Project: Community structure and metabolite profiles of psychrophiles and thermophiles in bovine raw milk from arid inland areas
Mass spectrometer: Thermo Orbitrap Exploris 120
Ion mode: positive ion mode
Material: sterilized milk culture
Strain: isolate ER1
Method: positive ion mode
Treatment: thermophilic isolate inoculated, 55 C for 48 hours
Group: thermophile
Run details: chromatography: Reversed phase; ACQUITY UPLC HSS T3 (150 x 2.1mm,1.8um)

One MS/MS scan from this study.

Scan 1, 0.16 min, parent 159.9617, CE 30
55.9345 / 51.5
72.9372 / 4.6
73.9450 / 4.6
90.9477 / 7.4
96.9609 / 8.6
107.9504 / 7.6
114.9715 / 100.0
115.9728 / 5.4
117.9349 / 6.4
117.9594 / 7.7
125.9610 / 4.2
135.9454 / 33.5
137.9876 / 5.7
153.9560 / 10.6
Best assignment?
Likely inorganic or metal-containing ion. The spectrum may be mixed.
